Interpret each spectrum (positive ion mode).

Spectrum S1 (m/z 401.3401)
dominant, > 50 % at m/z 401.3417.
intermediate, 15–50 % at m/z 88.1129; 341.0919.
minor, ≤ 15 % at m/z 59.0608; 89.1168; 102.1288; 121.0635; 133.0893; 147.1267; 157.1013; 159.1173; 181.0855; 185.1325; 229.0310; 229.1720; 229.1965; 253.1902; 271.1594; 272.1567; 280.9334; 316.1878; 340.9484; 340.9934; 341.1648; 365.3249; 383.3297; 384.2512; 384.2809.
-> Losses from the precursor: H2O to 383.3297. Fragments with one fitting formula: 159.1173 C12H15+, 157.1013 C12H13+, 102.1288 C6H16N+, 88.1129 C5H14N+, 59.0608 C2H7N2+. Retention 11.5 min.

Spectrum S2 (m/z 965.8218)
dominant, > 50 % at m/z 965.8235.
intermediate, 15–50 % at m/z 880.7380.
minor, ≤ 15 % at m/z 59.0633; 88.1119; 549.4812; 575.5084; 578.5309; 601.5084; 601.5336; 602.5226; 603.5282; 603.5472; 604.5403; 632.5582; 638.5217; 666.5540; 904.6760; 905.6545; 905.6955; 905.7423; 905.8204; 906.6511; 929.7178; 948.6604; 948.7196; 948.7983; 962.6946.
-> Best ion formula, uncertain: C61H109N2O6+. This ion alone may not settle the call. Retention 10.3 min.
Peaks: 88.1119 C5H14N+; 578.5309 C40H68NO+; 666.5540 C39H74N2O6+•; 880.7380 C56H98NO6+; 948.7983 C61H106NO6+; 965.8235 precursor

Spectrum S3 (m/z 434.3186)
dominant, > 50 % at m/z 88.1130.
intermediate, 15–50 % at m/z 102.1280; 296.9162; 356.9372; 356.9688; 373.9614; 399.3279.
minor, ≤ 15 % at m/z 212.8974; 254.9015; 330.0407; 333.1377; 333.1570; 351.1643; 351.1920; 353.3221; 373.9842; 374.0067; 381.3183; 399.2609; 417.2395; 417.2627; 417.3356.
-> Fragments with one fitting formula: 102.1280 C6H16N+, 88.1130 C5H14N+. Retention 13.0 min.

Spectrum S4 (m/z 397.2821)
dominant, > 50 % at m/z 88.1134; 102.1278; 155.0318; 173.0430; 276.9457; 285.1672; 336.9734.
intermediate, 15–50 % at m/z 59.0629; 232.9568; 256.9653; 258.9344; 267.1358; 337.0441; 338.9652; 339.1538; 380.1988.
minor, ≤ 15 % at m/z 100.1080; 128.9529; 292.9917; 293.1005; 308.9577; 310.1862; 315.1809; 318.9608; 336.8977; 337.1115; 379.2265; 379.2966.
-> Fragments with one fitting formula: 102.1278 C6H16N+. Retention 16.0 min.

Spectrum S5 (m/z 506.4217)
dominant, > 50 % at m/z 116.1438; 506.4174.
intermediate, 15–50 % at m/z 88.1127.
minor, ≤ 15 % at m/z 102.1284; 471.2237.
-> Fragments with one fitting formula: 116.1438 C7H18N+, 102.1284 C6H16N+, 88.1127 C5H14N+. Formula candidates: C31H56NO4+ (83% of fragment height). Retention 17.6 min.

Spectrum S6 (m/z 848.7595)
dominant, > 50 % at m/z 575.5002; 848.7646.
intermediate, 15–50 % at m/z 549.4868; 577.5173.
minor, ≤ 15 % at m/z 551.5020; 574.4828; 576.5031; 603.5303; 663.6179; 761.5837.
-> Best ion formula, uncertain: C53H100NO6+. Retention 16.9 min.

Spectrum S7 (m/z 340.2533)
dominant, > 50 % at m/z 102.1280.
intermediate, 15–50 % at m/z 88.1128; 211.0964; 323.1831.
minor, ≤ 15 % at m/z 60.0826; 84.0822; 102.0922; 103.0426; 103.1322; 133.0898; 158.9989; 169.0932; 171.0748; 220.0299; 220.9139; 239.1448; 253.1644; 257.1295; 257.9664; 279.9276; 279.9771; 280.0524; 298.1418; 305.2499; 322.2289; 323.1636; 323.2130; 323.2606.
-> Fragments with one fitting formula: 102.1280 C6H16N+, 102.0922 C5H12NO+, 88.1128 C5H14N+. Retention 16.5 min.

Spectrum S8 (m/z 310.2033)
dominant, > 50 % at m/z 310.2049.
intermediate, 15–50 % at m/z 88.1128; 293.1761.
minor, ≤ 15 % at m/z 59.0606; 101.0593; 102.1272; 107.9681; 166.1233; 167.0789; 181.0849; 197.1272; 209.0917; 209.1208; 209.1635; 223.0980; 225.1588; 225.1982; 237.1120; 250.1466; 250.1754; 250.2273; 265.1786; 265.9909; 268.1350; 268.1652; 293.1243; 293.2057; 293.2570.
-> Losses from the precursor: NH3 to 293.1761. Fragments with one fitting formula: 166.1233 C10H16NO+, 102.1272 C6H16N+, 88.1128 C5H14N+, 59.0606 C2H7N2+. Formula candidates: C18H24N5+ (45% of fragment height). Retention 16.1 min.

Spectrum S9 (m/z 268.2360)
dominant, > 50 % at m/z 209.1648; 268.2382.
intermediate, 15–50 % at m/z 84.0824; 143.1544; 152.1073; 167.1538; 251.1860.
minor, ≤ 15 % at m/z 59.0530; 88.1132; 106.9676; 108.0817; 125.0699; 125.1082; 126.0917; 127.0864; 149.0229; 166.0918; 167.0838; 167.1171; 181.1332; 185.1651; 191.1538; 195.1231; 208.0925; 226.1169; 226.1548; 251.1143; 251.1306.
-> Fragments with one fitting formula: 167.1538 C10H19N2+, 143.1544 C8H19N2+, 88.1132 C5H14N+. Retention 17.7 min.

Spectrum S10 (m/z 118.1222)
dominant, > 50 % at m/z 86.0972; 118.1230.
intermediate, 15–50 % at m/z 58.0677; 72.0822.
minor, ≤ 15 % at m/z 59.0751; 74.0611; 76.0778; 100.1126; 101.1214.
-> Best ion formula, uncertain: C6H16NO+. The call may need more than this one scan. Retention 17.8 min.
Peaks: 74.0611 C3H8NO+; 86.0972 C5H12N+; 100.1126 C6H14N+; 118.1230 precursor

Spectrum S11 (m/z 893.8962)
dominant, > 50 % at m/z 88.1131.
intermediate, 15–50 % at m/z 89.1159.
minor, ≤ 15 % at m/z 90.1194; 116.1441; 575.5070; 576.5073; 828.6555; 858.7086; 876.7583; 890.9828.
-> Fragments with one fitting formula: 116.1441 C7H18N+, 88.1131 C5H14N+. Retention 10.1 min.

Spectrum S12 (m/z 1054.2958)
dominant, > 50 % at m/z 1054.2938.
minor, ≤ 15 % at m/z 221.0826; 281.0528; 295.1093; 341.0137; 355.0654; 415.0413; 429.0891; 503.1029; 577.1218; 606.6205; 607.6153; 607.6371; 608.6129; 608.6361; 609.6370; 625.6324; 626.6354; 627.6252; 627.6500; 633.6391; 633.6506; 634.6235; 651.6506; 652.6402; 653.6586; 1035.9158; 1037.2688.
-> Reads as siloxane background ion. A better scan would help confirm this. Retention 9.9 min.

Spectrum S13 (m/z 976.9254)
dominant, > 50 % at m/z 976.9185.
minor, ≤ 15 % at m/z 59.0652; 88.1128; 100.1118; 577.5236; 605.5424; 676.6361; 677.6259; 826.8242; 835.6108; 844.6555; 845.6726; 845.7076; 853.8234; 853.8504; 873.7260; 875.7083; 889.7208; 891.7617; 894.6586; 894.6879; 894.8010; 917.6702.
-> Fragments with one fitting formula: 100.1118 C6H14N+, 88.1128 C5H14N+. Retention 11.1 min.

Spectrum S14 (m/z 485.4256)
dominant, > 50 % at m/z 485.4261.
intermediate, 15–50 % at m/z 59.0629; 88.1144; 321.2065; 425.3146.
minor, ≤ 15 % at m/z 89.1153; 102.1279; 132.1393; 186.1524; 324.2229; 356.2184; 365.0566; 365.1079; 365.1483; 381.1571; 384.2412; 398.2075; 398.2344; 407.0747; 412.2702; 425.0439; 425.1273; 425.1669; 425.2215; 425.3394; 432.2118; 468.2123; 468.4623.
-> Fragments with one fitting formula: 132.1393 C7H18NO+, 102.1279 C6H16N+. Retention 15.8 min.

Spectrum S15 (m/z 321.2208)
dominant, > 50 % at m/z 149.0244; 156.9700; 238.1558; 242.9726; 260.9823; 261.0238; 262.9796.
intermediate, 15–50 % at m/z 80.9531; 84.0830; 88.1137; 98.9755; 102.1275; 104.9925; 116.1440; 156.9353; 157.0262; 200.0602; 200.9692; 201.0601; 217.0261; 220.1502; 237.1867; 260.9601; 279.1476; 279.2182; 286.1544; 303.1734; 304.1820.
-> Fragments with one fitting formula: 116.1440 C7H18N+, 102.1275 C6H16N+. Retention 15.8 min.

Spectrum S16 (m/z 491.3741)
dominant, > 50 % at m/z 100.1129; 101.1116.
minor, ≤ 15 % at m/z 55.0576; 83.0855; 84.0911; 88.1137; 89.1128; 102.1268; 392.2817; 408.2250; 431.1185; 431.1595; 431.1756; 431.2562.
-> Fragments with one fitting formula: 100.1129 C6H14N+, 83.0855 C6H11+. Retention 12.0 min.

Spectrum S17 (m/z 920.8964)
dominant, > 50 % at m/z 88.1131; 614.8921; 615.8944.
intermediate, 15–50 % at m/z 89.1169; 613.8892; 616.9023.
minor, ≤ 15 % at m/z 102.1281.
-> Fragments with one fitting formula: 102.1281 C6H16N+, 88.1131 C5H14N+. Retention 10.4 min.

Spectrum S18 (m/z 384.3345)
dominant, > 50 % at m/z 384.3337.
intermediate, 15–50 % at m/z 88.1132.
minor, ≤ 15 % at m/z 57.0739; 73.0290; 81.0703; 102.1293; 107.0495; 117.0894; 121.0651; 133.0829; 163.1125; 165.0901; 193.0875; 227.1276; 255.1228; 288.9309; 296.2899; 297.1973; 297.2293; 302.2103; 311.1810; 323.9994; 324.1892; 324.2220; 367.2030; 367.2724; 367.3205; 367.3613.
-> Fragments with one fitting formula: 163.1125 C11H15O+, 88.1132 C5H14N+, 81.0703 C6H9+, 73.0290 C3H5O2+. Retention 14.8 min.

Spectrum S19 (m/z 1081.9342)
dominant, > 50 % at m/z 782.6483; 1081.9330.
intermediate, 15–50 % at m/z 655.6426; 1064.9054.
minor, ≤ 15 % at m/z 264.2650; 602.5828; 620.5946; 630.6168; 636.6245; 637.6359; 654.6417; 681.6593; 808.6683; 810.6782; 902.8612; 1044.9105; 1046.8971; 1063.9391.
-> Best ion formula, uncertain: C64H125N2O10+. This ion alone may not settle the call. Retention 10.0 min.
Peaks: 620.5946 C40H78NO3+; 654.6417 C41H84NO4+; 655.6426 C45H83O2+; 782.6483 C46H88NO8+; 808.6683 C48H90NO8+; 810.6782 C48H92NO8+; 1064.9054 C64H122NO10+; 1081.9330 precursor

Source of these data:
Run type: pooled QC
Study: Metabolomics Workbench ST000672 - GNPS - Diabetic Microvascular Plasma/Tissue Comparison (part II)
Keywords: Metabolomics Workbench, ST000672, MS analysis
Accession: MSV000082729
